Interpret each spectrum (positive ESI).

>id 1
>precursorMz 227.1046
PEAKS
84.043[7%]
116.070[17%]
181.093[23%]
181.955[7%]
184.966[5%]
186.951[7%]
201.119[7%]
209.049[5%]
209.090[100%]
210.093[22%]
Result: Tentatively Cyclo(Pro-Glu), O=C(O)CCC1NC(=O)C2CCCN2C1=O or a related isomer (C10H14N2O4, [M+H]+). A better scan would help confirm this. Estimated probability 0.58. Retention time: 94 s.
Fragment ions: 209.090 = C10H13N2O3+ (H2O lost); 116.070 = C5H10NO2+; 84.043 = C4H6NO+
Candidates for C10H14N2O4 [M+H]+, with the chance of each: Cyclo(Pro-Glu), O=C(O)CCC1NC(=O)C2CCCN2C1=O 0.58; PyroGlu-Pro, O=C1CCC(C(=O)N2CCCC2C(=O)O)N1 0.03; not listed 0.39

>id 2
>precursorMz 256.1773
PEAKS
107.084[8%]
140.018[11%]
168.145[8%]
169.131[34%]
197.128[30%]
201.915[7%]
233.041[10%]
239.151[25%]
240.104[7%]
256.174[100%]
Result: Tentative composition C10H26NO6+. A better scan would help confirm this. Retention time: 93 s.

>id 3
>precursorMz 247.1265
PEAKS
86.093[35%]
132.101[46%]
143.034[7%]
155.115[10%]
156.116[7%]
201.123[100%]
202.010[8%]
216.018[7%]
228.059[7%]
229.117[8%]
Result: Tentatively aspartylleucine, CC(C)CC(NC(=O)C(N)CC(=O)O)C(=O)O or a related isomer (C10H18N2O5, [M+H]+). Class: Carboxylic acids and derivatives. A better scan would help confirm this. Estimated probability 0.51. Retention time: 90 s.
Fragment ions: 229.117 = C10H17N2O4+ (H2O lost); 201.123 = C9H17N2O3+ (CH2O2 lost); 143.034 = C6H7O4+; 132.101 = C6H14NO2+
Candidates for C10H18N2O5 [M+H]+, with the chance of each: aspartylleucine, CC(C)CC(NC(=O)C(N)CC(=O)O)C(=O)O 0.51; Asp-Ile, CCC(C)C(NC(=O)C(N)CC(=O)O)C(=O)O 0.09; not listed 0.40

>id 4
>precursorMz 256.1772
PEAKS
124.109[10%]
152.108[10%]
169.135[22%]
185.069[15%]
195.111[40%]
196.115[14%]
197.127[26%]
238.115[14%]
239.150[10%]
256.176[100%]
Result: Tentative composition C10H26NO6+. A better scan would help confirm this. Retention time: 95 s.

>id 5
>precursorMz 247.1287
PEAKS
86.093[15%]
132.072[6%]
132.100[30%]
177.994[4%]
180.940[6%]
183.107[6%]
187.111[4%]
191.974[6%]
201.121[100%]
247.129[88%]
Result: Tentatively aspartylleucine, CC(C)CC(NC(=O)C(N)CC(=O)O)C(=O)O or a related isomer (C10H18N2O5, [M+H]+). Class: Carboxylic acids and derivatives. A better scan would help confirm this. Estimated probability 0.56. Retention time: 93 s.
Fragment ions: 247.129 = C10H19N2O5+ precursor; 201.121 = C9H17N2O3+ (CH2O2 lost); 132.100 = C6H14NO2+
Candidates for C10H18N2O5 [M+H]+, with the chance of each: aspartylleucine, CC(C)CC(NC(=O)C(N)CC(=O)O)C(=O)O 0.56; Asp-Ile, CCC(C)C(NC(=O)C(N)CC(=O)O)C(=O)O 0.10; not listed 0.34

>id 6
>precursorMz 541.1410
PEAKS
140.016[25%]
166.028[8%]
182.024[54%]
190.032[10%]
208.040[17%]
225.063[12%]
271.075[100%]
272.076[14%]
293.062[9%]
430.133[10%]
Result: Composition C22H29N4O8S2+; not identified further. A better scan would help confirm this. Estimated probability 0.97. Retention time: 90 s.
Fragment ions: 430.133 = C19H28NO6S2+; 208.040 = C10H10NO2S+

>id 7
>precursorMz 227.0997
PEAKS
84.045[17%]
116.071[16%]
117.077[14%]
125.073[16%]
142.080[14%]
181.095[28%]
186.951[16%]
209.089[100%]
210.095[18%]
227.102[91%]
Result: C10H15N2O4+; most likely C10H14N2O4 as [M+H]+. No structure assigned. Class: Carboxylic acids and derivatives. A better scan would help confirm this. Estimated probability 0.82. Retention time: 93 s.
Fragment ions: 227.102 = C10H15N2O4+ precursor; 209.089 = C10H13N2O3+ (H2O lost); 181.095 = C9H13N2O2+ (CH2O2 lost); 116.071 = C5H10NO2+; 84.045 = C4H6NO+
Candidates for C10H14N2O4 [M+H]+, with the chance of each: PyroGlu-Pro, O=C1CCC(C(=O)N2CCCC2C(=O)O)N1 0.48; CC1=NC(C(=O)N2CCCC2C(=O)O)CO1 0.04; Cyclo(Pro-Glu), O=C(O)CCC1NC(=O)C2CCCN2C1=O 0.03; not listed 0.45

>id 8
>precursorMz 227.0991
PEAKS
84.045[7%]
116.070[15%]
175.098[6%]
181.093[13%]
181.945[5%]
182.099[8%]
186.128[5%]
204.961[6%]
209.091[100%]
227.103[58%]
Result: Precursor loses CH2O2 to 181.093. Small ions: 116.070 C5H10NO2+, 84.045 C4H6NO+. Retention time: 95 s.

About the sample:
Source: Homo sapiens
Mass spectrometer: maXis impact HD
Preparation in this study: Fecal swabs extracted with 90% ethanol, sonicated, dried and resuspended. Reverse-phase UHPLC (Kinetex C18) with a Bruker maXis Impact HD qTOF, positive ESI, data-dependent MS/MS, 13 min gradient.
Material: stool (fecal swab)
Method: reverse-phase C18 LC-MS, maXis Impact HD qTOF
Extract: 90% ethanol-water
Study: American Gut Phase 1 - Metabolomics
MassIVE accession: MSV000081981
